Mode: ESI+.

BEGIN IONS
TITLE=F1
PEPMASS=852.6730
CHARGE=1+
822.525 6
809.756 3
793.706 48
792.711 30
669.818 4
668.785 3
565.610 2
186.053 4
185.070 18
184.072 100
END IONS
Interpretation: Tentatively the lipid PC 42:3 (C50H94NO8P, [M+H-H2O]+). The selected precursor is its M+2 isotope peak. It comes off at 23.0 min.

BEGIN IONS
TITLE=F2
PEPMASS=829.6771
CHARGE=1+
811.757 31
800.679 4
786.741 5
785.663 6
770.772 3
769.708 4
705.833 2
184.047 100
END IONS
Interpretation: Ion formula probably C47H94N2O7P+. This scan alone may not settle the call. It comes off at 22.8 min.
Peak formulas, by exact mass: 184.047 C7H8N2O4+•

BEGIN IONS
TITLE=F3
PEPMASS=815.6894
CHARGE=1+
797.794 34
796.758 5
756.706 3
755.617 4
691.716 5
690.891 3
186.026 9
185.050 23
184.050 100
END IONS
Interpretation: Tentatively the lipid SM 42:2;O2 (C47H93N2O6P, [M+H]+). The selected precursor is its M+2 isotope peak. It comes off at 23.1 min.

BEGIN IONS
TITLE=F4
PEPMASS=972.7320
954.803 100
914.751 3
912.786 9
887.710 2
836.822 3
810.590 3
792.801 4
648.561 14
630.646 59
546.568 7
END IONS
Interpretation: Ion formula probably C54H102NO13+. This scan alone may not settle the call. It comes off at 23.1 min.

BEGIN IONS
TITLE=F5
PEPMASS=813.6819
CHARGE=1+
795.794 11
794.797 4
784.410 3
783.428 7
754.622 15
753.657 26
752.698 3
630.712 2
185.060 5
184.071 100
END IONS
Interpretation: Ion formula probably C47H94N2O6P+. This scan alone may not settle the call. It comes off at 22.7 min.

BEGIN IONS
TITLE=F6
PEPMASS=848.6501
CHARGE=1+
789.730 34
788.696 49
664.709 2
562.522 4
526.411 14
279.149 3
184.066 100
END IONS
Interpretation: Ion formula probably C50H91NO7P+. It comes off at 22.8 min.

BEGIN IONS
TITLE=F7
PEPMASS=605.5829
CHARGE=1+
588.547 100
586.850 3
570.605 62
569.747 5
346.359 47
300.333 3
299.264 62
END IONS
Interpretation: Reads as inorganic or metal-containing ion. It comes off at 22.7 min.

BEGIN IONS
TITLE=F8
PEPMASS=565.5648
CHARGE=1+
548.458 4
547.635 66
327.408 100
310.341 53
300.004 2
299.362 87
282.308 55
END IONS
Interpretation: Ion formula probably C36H73N2O2+. This scan alone may not settle the call. Some main peaks are unassigned, so the spectrum may be mixed. It comes off at 22.9 min.

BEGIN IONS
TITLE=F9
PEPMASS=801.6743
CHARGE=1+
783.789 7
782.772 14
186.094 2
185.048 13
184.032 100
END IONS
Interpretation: Ion formula probably C46H92N2O6P+. The selected precursor is its M+2 isotope peak. It comes off at 23.0 min.

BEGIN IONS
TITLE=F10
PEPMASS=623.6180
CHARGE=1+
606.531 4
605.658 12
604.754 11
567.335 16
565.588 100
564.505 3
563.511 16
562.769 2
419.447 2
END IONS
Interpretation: Reads as inorganic or metal-containing ion. This scan alone may not settle the call. It comes off at 22.9 min.

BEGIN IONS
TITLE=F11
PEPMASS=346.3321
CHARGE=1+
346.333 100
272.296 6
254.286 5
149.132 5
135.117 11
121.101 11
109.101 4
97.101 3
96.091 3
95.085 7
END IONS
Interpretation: By mass alone: 135.117 C10H15+, 121.101 C9H13+, 109.101 C8H13+, 97.101 C7H13+, 95.085 C7H11+. Tentative formulas, best first: C20H44NO3+ 0.17. It comes off at 22.8 min.

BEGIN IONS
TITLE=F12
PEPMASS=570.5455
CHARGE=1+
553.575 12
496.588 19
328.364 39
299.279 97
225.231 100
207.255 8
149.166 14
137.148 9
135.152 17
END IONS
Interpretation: Ion formula probably C35H72NO4+. This scan alone may not settle the call. It comes off at 22.7 min.

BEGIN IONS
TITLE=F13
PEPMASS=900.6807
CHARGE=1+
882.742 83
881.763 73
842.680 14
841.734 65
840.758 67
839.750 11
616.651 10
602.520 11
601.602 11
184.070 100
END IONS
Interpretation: Ion formula probably C54H95NO7P+. This scan alone may not settle the call. It comes off at 22.9 min.

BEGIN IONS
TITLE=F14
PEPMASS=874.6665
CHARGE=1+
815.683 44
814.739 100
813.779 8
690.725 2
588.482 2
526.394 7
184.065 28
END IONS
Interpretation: Ion formula probably C52H93NO7P+. This scan alone may not settle the call. It comes off at 22.9 min.

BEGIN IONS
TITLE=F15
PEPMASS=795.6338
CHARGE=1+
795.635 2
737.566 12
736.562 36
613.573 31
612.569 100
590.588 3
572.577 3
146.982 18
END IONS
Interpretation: C44H89N2NaO6P+; most likely C44H89N2O6P as [M+Na]+. No structure assigned. Class: Sphingolipids. It comes off at 22.7 min.
Peak formulas, by exact mass: 795.635 C44H89N2NaO6P+ precursor; 736.562 C41H80NNaO6P+ loss of C3H9N; 146.982 C2H5NaO4P+

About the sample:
Organism or sample type: Homo sapiens
MS platform: LTQ Velos ETD
Method: LC-MS/MS lipidomics positive mode
Clinical group: reference population, no known metabolic disease
Material: blood plasma
Data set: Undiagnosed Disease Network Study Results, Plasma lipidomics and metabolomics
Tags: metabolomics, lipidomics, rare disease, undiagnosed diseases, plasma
